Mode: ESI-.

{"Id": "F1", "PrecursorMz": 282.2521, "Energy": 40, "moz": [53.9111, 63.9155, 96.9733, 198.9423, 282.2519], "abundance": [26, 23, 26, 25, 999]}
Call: Ion formula probably C18H33O2-. What was isolated is the M+1 isotope of that ion. tR 3.8 min.

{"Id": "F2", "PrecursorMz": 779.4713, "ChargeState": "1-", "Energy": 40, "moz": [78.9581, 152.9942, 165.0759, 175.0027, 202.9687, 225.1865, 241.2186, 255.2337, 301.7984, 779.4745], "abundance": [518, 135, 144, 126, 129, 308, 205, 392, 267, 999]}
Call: Ion formula probably C39H72O13P-. This scan alone may not settle the call. tR 3.8 min.

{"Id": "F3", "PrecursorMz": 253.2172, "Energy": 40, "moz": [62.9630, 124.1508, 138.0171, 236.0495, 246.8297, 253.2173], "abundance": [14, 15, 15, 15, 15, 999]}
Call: Ion formula probably C16H29O2-. This scan alone may not settle the call. tR 3.8 min.

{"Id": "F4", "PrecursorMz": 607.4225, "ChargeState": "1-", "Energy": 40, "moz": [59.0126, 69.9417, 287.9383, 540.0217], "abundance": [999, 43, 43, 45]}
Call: Ion formula probably C35H59O8-. tR 3.8 min.

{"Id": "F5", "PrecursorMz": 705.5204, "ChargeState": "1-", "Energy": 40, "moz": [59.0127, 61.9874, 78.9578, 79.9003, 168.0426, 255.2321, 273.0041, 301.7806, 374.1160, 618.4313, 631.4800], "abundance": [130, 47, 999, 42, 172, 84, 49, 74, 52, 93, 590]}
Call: The ion is C37H74N2O8P-. tR 3.8 min.

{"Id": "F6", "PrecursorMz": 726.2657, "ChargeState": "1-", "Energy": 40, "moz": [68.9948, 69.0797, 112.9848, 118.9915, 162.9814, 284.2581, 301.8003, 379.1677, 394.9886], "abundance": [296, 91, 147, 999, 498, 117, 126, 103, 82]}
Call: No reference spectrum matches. Formula: undetermined. tR 3.9 min.

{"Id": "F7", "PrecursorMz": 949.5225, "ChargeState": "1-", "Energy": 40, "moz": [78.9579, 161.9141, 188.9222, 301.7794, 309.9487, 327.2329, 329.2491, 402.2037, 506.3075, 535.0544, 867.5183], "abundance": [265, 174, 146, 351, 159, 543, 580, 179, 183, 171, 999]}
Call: Ion formula probably C47H83O15P2-. This scan alone may not settle the call. tR 3.9 min.

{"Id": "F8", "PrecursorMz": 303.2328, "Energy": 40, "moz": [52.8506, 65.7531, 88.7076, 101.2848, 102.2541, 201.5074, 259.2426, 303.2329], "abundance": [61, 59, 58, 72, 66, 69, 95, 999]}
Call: The ion is C20H31O2-. This scan alone may not settle the call. tR 3.9 min.

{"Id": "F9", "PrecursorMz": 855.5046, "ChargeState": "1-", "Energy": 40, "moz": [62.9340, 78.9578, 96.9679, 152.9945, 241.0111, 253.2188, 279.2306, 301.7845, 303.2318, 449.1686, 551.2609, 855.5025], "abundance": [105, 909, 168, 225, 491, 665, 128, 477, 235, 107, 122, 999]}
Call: The ion is C45H76O13P-. tR 3.9 min.

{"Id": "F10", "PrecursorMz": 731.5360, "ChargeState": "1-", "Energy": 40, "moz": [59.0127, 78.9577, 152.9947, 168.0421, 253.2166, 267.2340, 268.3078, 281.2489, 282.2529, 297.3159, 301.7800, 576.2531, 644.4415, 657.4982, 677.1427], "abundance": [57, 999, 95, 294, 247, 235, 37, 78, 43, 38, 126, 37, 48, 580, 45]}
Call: The ion is C39H76N2O8P-. tR 3.9 min.

{"Id": "F11", "PrecursorMz": 820.6088, "ChargeState": "1-", "Energy": 40, "moz": [59.0128, 78.9582, 205.9187, 218.7579, 253.2167, 281.2482, 746.5711, 760.5318], "abundance": [220, 231, 87, 82, 224, 999, 596, 87], "assignment": ["", "O3P-", "", "", "C16H29O2-", "C18H33O2-", "C41H81NO8P- loss of C3H6O2", ""]}
Call: A weak lead: PC 34:0, C42H84NO8P, [M+CH3COO]-. Estimated probability 0.65. tR 4.0 min.

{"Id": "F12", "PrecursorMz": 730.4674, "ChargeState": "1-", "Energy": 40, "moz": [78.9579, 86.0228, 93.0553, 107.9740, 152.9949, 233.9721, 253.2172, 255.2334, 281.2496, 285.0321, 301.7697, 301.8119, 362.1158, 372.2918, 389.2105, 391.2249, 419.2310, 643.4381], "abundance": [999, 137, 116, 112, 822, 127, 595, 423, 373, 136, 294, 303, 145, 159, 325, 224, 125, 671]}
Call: The ion is C38H69NO10P-. tR 4.0 min.

{"Id": "F13", "PrecursorMz": 624.4616, "ChargeState": "1-", "Energy": 40, "moz": [59.0128, 78.9579, 168.0428, 301.7934, 392.3824, 463.2941, 516.0765, 550.4242], "abundance": [223, 792, 170, 202, 70, 68, 79, 999], "assignment": ["C2H3O2-", "", "C4H11NO4P-", "", "", "", "", "C29H61NO6P- loss of C3H6O2"]}
Call: Ion formula probably C32H67NO8P-. Estimated probability 0.69. tR 4.0 min.

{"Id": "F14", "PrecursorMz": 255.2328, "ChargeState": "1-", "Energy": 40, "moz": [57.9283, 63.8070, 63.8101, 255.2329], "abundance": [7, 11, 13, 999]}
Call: Ion formula probably C16H31O2-. This scan alone may not settle the call. tR 4.0 min.

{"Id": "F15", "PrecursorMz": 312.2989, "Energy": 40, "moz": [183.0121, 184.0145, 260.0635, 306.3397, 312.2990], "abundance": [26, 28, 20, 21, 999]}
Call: Ion formula probably C20H39O2-. What was isolated is the M+1 isotope of that ion. tR 4.1 min.

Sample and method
Sample origin: Homo sapiens; Rickettsia parkeri
Mass spectrometer: Thermo Q Exactive HF hybrid Orbitrap
Treatment: Rickettsia parkeri infection
Material: A549 cells
Time: 4 days
Strain: A549
Title: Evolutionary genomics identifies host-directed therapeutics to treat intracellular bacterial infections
